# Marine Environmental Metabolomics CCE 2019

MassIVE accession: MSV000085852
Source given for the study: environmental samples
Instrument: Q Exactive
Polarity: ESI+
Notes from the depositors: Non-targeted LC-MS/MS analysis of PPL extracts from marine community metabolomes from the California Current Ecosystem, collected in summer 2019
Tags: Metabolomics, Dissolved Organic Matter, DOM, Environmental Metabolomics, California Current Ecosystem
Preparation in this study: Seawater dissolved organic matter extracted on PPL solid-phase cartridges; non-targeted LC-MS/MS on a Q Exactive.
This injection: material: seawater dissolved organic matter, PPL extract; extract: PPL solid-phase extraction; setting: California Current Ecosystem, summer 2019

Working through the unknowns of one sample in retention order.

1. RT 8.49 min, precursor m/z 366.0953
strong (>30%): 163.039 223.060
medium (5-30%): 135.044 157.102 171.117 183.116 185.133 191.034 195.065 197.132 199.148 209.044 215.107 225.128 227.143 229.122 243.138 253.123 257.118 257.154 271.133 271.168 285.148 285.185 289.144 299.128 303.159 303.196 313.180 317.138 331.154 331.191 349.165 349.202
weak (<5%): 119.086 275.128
Fragments with one fitting formula: 171.117 C13H15+, 157.102 C12H13+.

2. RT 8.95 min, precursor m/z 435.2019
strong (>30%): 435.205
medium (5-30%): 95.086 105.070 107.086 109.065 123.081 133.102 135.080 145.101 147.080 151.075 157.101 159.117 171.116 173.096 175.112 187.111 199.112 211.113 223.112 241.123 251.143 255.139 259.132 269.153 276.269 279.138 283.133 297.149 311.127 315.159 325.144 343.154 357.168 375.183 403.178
Precursor loses CH4O to 403.178, C2H4O2 to 375.183, C6H12O6 to 255.139. C23H31O8+; most likely C23H30O8 as [M+H]+. No structure assigned. Confidence 0.81.

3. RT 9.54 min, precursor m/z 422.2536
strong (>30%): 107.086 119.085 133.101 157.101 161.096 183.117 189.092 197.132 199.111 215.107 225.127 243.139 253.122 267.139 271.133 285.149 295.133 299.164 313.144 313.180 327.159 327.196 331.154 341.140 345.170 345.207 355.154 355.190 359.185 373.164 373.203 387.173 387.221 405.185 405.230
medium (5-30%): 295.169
C23H36NO6+; most likely C23H32O6 as [M+NH4]+. No structure assigned.

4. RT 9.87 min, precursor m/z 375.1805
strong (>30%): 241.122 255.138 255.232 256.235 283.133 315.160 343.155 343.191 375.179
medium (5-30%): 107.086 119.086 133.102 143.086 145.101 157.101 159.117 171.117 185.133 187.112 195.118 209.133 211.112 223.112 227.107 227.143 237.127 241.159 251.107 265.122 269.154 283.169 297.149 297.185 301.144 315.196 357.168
Precursor loses CH4O to 343.155, C2H4O2 to 315.160, C6H12O6 to 195.118. Fragments with one fitting formula: 159.117 C12H15+, 143.086 C11H11+, 133.102 C10H13+, 119.086 C9H11+, 107.086 C8H11+.

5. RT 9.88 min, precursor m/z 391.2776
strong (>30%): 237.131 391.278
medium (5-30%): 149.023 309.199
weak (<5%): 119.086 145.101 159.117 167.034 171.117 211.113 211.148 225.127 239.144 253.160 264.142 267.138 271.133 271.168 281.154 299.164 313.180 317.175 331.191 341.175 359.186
Candidate ion formulas, none certain: C23H39N2OS+ (score 0.15, explains 38%).

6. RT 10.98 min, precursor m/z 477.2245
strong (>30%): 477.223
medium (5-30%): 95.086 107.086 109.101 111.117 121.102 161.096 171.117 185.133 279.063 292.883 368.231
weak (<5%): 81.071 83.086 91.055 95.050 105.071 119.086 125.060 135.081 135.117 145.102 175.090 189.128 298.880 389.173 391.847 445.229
Fragments with one fitting formula: 171.117 C13H15+, 121.102 C9H13+, 111.117 C8H15+, 109.101 C8H13+, 95.086 C7H11+.

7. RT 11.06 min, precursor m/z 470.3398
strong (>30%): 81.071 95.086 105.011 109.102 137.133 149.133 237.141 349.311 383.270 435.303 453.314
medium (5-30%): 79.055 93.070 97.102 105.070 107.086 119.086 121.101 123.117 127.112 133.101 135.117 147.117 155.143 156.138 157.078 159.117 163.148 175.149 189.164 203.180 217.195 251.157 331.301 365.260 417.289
Precursor loses NH3 to 453.314, H2O + NH3 to 435.303. Fragments with one fitting formula: 149.133 C11H17+, 137.133 C10H17+, 109.102 C8H13+, 95.086 C7H11+, 81.071 C6H9+. Candidate ion formulas, none certain: C26H49NO4P+ (score 0.11, explains 91%).

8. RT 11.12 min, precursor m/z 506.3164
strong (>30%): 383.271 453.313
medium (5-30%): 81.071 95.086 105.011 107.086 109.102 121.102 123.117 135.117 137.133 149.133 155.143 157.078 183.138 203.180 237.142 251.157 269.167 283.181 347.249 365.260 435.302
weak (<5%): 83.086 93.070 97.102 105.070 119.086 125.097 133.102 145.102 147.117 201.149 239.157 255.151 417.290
Fragments with one fitting formula: 155.143 C10H19O+, 137.133 C10H17+, 109.102 C8H13+, 95.086 C7H11+, 81.071 C6H9+.
